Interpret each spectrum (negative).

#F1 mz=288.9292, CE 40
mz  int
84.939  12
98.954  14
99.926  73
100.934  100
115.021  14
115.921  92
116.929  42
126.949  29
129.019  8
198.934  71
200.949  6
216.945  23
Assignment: Reads as inorganic or metal-containing ion. Estimated probability 0.80. RT = 3.2 min

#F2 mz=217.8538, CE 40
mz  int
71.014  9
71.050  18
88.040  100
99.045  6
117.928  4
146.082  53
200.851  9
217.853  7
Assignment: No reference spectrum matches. No confident formula. The spectrum may be mixed. RT = 3.2 min

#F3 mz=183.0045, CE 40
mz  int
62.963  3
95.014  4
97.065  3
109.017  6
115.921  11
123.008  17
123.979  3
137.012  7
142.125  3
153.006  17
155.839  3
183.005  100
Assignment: Composition C6H3N2O5-; not identified further. RT = 3.2 min

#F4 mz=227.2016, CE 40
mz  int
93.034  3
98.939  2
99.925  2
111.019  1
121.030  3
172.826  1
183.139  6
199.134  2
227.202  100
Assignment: Likely formula C14H28O2 ([M-H]-, ion C14H27O2-). RT = 3.3 min

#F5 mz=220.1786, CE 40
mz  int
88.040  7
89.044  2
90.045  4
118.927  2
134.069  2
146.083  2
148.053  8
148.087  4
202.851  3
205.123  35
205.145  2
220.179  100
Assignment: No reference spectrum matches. No confident formula. The spectrum may be mixed. RT = 3.3 min

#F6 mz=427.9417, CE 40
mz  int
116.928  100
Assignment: Reads as inorganic or metal-containing ion. Estimated probability 0.65. RT = 3.3 min

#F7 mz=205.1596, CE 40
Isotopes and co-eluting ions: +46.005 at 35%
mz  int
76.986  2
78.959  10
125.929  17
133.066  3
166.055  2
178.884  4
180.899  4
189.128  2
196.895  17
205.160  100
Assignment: Ion formula probably C14H21O-. This spectrum alone may not be enough to confirm it. RT = 3.3 min

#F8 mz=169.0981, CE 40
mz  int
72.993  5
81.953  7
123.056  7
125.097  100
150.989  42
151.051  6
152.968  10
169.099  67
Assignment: Ion formula probably C8H13N2O2-. This scan alone may not settle the call. The spectrum may be mixed. RT = 3.3 min

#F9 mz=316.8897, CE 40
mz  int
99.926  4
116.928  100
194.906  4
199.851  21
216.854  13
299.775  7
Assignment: Reads as inorganic or metal-containing ion. Estimated probability 0.80. The spectrum may be mixed. RT = 3.3 min

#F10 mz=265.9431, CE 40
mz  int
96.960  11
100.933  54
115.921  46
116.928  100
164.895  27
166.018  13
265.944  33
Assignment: Reads as inorganic or metal-containing ion. Estimated probability 0.80. RT = 3.3 min

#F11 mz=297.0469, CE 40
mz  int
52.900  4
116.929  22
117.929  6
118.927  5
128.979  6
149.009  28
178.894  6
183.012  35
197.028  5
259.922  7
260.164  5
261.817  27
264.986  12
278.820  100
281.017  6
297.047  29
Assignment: Reads as inorganic or metal-containing ion. Estimated probability 0.65. RT = 3.3 min

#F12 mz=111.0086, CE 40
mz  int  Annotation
55.019  48  C3H3O-
57.028  8
62.947  8
65.942  9
66.960  8
67.019  9  C4H3O-
78.959  27
81.022  11
81.987  9
83.014  100  C4H3O2-
98.015  11
Assignment: Likely formula C5H4O3 ([M-H]-, ion C5H3O3-). This scan alone may not settle the call. Estimated probability 0.91. The spectrum may be mixed. RT = 3.3 min.
Candidates for C5H4O3 [M-H]-, with the chance of each: 2-hydroxyfuran-3-carbaldehyde, O=Cc1ccoc1O (6%); 4-hydroxyfuran-2-carbaldehyde, O=Cc1cc(O)co1 (6%); 3-hydroxyfuran-2-carbaldehyde, O=Cc1occc1O (5%); 3-hydroxy-2H-pyran-2-one, O=c1occcc1O (5%); 5-hydroxycyclopent-3-ene-1,2-dione, O=C1C=CC(O)C1=O (in silico) (3%); other (75%)

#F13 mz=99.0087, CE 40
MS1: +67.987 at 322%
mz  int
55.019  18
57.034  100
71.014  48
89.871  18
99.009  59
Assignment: Likely formula C4H4O3 ([M-H]-, ion C4H3O3-). RT = 3.3 min

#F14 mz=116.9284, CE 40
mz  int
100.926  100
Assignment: Reads as inorganic or metal-containing ion. Estimated probability 0.80. RT = 3.3 min

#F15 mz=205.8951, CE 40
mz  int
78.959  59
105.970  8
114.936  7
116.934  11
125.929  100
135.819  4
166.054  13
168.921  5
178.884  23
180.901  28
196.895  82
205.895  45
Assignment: Reads as inorganic or metal-containing ion. Estimated probability 0.80. RT = 3.3 min

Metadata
Instrument: Thermo Q Exactive HF-X Orbitrap
Study design: Untargeted metabolomics of mouse cortex and hippocampus compares normal daily sleep, rebound sleep after gentle sleep deprivation, and sickness sleep after LPS injection. All samples were collected at the same time of day to remove circadian effects.
Run details: method: data-dependent MS/MS, negative mode; run type: pooled QC; chromatography: HILIC; SeQuant ZIC- pHILIC (150 x 2.1mm,5um); material: Brain
Title: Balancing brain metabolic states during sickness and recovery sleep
